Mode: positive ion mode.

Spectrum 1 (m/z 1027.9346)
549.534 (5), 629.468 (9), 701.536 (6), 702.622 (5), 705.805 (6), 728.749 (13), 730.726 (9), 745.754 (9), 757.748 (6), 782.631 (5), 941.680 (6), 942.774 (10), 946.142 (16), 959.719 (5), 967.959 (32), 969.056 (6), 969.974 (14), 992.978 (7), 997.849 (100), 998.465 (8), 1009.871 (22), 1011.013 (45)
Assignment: Tentative composition C65H123N2O6+. Another ion of the same compound would help confirm this. tR 1812 s.

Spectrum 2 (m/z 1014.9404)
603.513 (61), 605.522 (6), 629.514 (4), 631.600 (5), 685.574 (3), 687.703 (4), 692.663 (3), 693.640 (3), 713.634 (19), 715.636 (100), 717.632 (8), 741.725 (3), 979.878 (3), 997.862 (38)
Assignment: Composition C65H124NO6+; not identified further. This scan alone may not settle the call. Much of the strong signal is not assigned to this ion. tR 1840 s.

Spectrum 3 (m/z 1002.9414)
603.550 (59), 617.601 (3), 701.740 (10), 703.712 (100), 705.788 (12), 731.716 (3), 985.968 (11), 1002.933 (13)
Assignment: Tentative composition C64H124NO6+. tR 1876 s.

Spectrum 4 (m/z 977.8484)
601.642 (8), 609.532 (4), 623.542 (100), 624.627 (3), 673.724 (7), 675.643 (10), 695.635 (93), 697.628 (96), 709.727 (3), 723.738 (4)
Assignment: Tentative composition C62H114NaO6+. Another ion of the same compound would help confirm this. tR 1784 s.

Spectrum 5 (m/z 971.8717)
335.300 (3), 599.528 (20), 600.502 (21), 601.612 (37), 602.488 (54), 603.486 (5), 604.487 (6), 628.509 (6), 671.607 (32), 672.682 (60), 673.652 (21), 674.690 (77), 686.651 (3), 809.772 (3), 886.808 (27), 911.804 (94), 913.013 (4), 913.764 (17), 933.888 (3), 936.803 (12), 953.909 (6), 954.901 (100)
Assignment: Tentative composition C61H115N2O6+. Another ion of the same compound would help confirm this. (p = 0.69). tR 1723 s.
Fragment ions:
599.528 C39H69NO3+•
602.488 C38H66O5+•
671.607 C43H79N2O3+
911.804 C59H107O6+ (loss of C2H8N2)

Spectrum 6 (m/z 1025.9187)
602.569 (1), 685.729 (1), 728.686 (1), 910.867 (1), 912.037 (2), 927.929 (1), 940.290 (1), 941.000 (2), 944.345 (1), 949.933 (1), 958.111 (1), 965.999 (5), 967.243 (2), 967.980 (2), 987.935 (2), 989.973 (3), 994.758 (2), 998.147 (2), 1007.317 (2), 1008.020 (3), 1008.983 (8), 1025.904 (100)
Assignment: Tentative composition C65H121N2O6+. Another ion of the same compound would help confirm this. tR 1767 s.

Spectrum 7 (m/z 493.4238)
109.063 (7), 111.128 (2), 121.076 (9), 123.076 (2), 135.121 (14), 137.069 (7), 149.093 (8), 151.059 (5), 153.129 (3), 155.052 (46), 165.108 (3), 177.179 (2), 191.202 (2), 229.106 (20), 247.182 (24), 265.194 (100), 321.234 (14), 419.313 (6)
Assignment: Composition C31H57O4+; not identified further. This scan alone may not settle the call. tR 1597 s.

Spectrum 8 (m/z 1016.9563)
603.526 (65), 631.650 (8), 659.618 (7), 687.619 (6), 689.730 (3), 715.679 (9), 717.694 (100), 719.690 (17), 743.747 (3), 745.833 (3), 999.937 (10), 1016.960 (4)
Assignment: Composition C65H126NO6+; not identified further. This scan alone may not settle the call. tR 1904 s.

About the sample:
Species: Homo sapiens
MS platform: LTQ Velos ETD
Study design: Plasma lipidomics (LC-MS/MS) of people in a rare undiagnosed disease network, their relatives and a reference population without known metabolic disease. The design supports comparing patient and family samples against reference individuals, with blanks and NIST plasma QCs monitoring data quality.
Method: LC-MS/MS lipidomics positive mode
Clinical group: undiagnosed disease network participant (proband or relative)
Material: blood plasma
Study: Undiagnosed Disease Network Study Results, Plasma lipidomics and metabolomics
